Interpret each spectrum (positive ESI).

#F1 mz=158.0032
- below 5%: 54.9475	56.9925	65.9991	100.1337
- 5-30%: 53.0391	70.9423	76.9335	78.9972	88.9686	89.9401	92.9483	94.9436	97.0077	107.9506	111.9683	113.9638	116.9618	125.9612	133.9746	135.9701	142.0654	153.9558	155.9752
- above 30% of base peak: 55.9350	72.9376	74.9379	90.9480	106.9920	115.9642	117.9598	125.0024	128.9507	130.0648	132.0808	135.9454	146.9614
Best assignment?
Likely inorganic or metal-containing ion. (p = 0.80). Eluted at 0.9 min.

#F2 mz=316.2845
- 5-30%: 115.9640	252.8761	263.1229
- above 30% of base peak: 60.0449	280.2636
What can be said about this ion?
Likely formula C18H37NO3 ([M+H]+, ion C18H38NO3+). (p = 0.73). Eluted at 5.2 min.
Assigned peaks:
- 60.0449 C2H6NO+
- 280.2636 C18H34NO+ loss of 2 H2O

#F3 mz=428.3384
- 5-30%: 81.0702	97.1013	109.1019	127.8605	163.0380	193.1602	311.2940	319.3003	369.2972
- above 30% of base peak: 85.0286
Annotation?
Ion formula C24H46NO5+; adduct and structure open. Likely class: Fatty Acyls. A better scan would help confirm this. (p = 0.93). Eluted at 7.5 min.
Assigned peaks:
- 81.0702 C6H9+
- 85.0286 C4H5O2+
- 97.1013 C7H13+
- 109.1019 C8H13+
- 311.2940 C20H39O2+
- 319.3003 C22H39O+

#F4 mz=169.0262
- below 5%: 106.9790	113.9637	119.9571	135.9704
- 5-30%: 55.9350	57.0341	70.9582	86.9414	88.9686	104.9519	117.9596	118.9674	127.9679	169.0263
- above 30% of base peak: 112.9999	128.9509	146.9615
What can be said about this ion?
Best ion formula, uncertain: C4H10O5P+. This spectrum alone may not be enough to confirm it. Some main peaks are unassigned, so the spectrum may be mixed. Eluted at 7.7 min.

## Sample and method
Organism or sample type: Mus musculus
Mass spectrometer: Q Exactive
Preparation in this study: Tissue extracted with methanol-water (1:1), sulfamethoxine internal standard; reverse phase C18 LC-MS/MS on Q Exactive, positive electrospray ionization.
Extract: methanol-water (1:1)
Method: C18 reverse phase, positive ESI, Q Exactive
Material: vagina
Sex: female
Dataset: ABX 3D Mouse Plates 17-21
Accession: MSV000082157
